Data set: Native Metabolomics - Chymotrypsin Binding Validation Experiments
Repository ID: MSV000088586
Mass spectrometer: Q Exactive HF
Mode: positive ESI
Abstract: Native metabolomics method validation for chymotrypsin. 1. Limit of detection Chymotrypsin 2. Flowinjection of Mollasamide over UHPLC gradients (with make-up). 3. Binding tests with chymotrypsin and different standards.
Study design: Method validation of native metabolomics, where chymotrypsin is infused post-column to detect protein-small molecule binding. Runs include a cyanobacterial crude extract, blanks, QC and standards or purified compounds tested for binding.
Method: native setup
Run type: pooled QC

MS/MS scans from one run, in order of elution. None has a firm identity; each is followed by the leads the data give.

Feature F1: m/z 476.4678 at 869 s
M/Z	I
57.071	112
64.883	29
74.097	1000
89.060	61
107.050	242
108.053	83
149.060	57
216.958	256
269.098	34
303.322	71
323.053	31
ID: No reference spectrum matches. Formula: undetermined. Fragments with one fitting formula: 107.050 C7H7O+, 89.060 C4H9O2+, 74.097 C4H12N+.

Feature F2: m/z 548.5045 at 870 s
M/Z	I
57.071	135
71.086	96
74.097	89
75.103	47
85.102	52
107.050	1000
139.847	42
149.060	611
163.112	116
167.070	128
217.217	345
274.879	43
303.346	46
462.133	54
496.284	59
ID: [M+NH4]+ of C35H62O3; probably Irganox 1076, CCCCCCCCCCCCCCCCCCOC(=O)CCc1cc(C(C)(C)C)c(O)c(C(C)(C)C)c1 or a near isomer. Confidence 0.75.
Structure candidates for C35H62O3 [M+NH4]+, most likely first: Irganox 1076, CCCCCCCCCCCCCCCCCCOC(=O)CCc1cc(C(C)(C)C)c(O)c(C(C)(C)C)c1 75% | not listed 25%
Assigned peaks: 57.071 = C4H9+ | 71.086 = C5H11+ | 85.102 = C6H13+ | 107.050 = C7H7O+ | 149.060 = C9H9O2+ | 163.112 = C11H15O+ | 167.070 = C9H11O3+ | 217.217 = C13H29O2+

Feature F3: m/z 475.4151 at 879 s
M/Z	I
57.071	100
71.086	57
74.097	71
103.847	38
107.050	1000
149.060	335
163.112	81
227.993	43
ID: [M+H]+ of C31H54O3; a weak lead is octadecyl 3-(3-tert-butyl-4-hydroxyphenyl)propanoate, CCCCCCCCCCCCCCCCCCOC(=O)CCc1ccc(O)c(C(C)(C)C)c1 or something close to it. Confidence 0.70.
Structure candidates for C31H54O3 [M+H]+, most likely first: octadecyl 3-(3-tert-butyl-4-hydroxyphenyl)propanoate, CCCCCCCCCCCCCCCCCCOC(=O)CCc1ccc(O)c(C(C)(C)C)c1 70% | tetradecyl 3-(3,5-ditert-butyl-4-hydroxyphenyl)propanoate, CCCCCCCCCCCCCCOC(=O)CCc1cc(C(C)(C)C)c(O)c(C(C)(C)C)c1 4% | not listed 26%
Assigned peaks: 57.071 = C4H9+ | 71.086 = C5H11+ | 107.050 = C7H7O+ | 149.060 = C9H9O2+ | 163.112 = C11H15O+

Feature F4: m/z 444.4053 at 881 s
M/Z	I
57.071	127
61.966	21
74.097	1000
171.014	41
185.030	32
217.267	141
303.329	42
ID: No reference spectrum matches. Ranked ion formulas (unconfirmed): C26H54NO4+, score 0.53. Under C26H54NO4+: peaks explained: 74.097 C4H12N+, 57.071 C4H9+.

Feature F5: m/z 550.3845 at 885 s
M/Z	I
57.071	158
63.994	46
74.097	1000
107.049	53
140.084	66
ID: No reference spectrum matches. Ranked ion formulas (unconfirmed): C26H58NNaO7P+, score 0.08. Fragments with one fitting formula: 107.049 C7H7O+, 74.097 C4H12N+, 57.071 C4H9+.

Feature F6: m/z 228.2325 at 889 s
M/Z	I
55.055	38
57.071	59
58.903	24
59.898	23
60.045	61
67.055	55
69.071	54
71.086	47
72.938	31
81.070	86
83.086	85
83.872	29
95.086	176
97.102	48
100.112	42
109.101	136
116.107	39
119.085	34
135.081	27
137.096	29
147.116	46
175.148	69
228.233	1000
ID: Likely formula C14H29NO ([M+H]+, ion C14H30NO+). Confidence 0.81.
Assigned peaks: 55.055 = C4H7+ | 57.071 = C4H9+ | 60.045 = C2H6NO+ | 67.055 = C5H7+ | 69.071 = C5H9+ | 71.086 = C5H11+ | 81.070 = C6H9+ | 83.086 = C6H11+ | 95.086 = C7H11+ | 97.102 = C7H13+ | 100.112 = C6H14N+ | 109.101 = C8H13+ | 116.107 = C6H14NO+ | 228.233 = C14H30NO+ precursor

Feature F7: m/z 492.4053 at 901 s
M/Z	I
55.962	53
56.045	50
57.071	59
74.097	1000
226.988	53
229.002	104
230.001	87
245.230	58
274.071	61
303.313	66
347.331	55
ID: Tentative composition C30H54NO4+. Confidence 0.65.
Assigned peaks: 57.071 = C4H9+ | 347.331 = C24H43O+

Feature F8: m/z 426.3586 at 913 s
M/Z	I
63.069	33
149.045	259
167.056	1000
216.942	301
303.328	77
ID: Likely siloxane background ion. This scan alone may not settle the call. Confidence 0.93.
